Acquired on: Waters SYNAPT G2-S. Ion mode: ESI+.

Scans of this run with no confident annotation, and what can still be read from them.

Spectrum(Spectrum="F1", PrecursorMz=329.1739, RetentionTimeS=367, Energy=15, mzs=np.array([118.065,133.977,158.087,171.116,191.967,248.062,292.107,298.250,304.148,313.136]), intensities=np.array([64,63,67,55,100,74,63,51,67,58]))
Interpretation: Best ion formula, uncertain: C20H25O4+. Much of the strong signal is not assigned to this ion.

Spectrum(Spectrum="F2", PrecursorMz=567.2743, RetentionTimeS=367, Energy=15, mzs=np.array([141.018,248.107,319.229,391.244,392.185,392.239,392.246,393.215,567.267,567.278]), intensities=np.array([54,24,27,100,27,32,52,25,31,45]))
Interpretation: Losses from the precursor: C6H8O6 to 391.244.

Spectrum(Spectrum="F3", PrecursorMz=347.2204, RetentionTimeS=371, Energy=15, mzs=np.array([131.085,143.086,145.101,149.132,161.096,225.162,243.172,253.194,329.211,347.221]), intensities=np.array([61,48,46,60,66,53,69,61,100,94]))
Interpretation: C21H31O4+; most likely C21H30O4 as [M+H]+. No structure assigned.
Peak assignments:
- 131.085: C10H11+
- 143.086: C11H11+
- 145.101: C11H13+
- 149.132: C11H17+
- 161.096: C11H13O+
- 225.162: C17H21+
- 253.194: C19H25+ (loss of C2H6O4)
- 329.211: C21H29O3+ (loss of H2O)
- 347.221: C21H31O4+ precursor
Candidates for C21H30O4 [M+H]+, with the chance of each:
- CC12CCCC=C1CCC1C2C(=O)CC2(C)C1CCC2(O)C(=O)CO: 0.21
- 19-Hydroxydeoxycorticosterone, CC12CCC3C(CCC4=CC(=O)CCC43CO)C1CCC2C(=O)CO: 0.10
- CC12CCC(O)CC1=CCC1C2CCC2(C)C1CC1OC12C(=O)CO: 0.06
- Corticosterone, CC12CCC(=O)C=C1CCC1C2C(O)CC2(C)C(C(=O)CO)CCC12: 0.04
- not listed: 0.59

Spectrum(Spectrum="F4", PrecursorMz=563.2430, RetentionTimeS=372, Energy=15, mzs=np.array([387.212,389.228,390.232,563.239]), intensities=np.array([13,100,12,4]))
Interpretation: Best ion formula, uncertain: C27H40NaO11+.
Peak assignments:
- 387.212: C21H32NaO5+
- 389.228: C21H34NaO5+
Candidates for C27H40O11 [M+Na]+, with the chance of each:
- Tetrahydroaldosterone-3-glucuronide, CC12CCC(OC3OC(C(=O)O)C(O)C(O)C3O)CC1CCC1C2C2CC3(C(O)O2)C(C(=O)CO)CCC13: 0.04
- CC12CCC(O)CC1CCC1C2C(=O)CC2(C)C1CCC2(O)C(=O)COC1OC(C(=O)O)C(O)C(O)C1O: 0.03
- CC12CCC(OC3OC(C(=O)O)C(O)C(O)C3O)CC1CCC1C2C(=O)CC2(C)C1CCC2(O)C(=O)CO: 0.03
- not listed: 0.90

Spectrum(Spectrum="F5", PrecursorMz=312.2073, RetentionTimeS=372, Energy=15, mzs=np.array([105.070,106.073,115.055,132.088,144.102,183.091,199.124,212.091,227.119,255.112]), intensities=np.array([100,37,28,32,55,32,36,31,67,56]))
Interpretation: Best ion formula, uncertain: C19H26N3O+.

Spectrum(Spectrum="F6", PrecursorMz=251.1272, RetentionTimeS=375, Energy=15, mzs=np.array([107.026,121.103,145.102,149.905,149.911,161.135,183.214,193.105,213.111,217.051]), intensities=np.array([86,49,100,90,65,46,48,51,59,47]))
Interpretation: Best ion formula, uncertain: C14H19O4+. This scan alone may not settle the call. Much of the strong signal is not assigned to this ion.

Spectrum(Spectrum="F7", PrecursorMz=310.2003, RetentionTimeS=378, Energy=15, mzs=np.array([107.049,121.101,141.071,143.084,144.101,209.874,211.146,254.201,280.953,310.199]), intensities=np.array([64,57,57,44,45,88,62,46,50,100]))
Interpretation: Best ion formula, uncertain: C17H28NO4+. This scan alone may not settle the call. Much of the strong signal is not assigned to this ion.

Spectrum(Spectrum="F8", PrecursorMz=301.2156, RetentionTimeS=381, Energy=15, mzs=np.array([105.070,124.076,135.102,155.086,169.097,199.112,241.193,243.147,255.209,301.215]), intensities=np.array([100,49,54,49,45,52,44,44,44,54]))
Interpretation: Best ion formula, uncertain: C20H29O2+. Much of the strong signal is not assigned to this ion.

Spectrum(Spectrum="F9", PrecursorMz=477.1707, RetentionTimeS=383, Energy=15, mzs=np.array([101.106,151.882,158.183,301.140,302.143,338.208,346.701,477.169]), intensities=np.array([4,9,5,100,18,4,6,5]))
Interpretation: C22H30NaO10+; most likely C22H30O10 as [M+Na]+. No structure assigned. This scan alone may not settle the call.
Peak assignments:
- 301.140: C16H22NaO4+
- 477.169: C22H30NaO10+ precursor

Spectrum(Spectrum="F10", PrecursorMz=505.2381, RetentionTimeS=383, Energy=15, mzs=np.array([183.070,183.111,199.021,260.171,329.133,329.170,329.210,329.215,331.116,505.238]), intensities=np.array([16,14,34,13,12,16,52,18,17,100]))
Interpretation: Best ion formula, uncertain: C25H38NaO9+. This scan alone may not settle the call.
Peak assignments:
- 199.021: C6H8NaO6+
- 329.170: C18H26NaO4+
- 329.210: C19H30NaO3+
- 331.116: C16H20NaO6+
- 505.238: C25H38NaO9+ precursor

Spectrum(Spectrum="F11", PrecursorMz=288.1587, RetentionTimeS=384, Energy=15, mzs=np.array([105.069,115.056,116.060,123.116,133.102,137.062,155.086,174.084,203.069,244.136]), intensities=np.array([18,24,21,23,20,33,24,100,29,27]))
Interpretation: Composition C17H22NO3+; not identified further. This scan alone may not settle the call.

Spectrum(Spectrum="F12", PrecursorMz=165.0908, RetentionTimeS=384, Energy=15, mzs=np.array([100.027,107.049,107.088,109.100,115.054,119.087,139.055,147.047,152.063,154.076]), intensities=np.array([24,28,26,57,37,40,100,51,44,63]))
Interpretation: Composition C10H13O2+; not identified further.

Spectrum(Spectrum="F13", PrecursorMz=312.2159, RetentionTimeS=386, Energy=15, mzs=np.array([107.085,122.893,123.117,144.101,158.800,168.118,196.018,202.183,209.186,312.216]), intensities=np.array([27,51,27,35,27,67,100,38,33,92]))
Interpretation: Best ion formula, uncertain: C17H30NO4+. This scan alone may not settle the call. Much of the strong signal is not assigned to this ion.

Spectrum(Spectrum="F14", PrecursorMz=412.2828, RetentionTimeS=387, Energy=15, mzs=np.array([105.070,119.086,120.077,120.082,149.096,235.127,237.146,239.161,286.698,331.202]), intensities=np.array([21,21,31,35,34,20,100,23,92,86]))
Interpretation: Best ion formula, uncertain: C26H38NO3+. This scan alone may not settle the call. Much of the strong signal is not assigned to this ion.

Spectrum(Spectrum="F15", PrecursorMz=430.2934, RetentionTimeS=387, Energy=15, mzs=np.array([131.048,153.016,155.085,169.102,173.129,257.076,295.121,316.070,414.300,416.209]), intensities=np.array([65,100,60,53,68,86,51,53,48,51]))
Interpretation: Composition C26H40NO4+; not identified further. This scan alone may not settle the call. Much of the strong signal is not assigned to this ion.
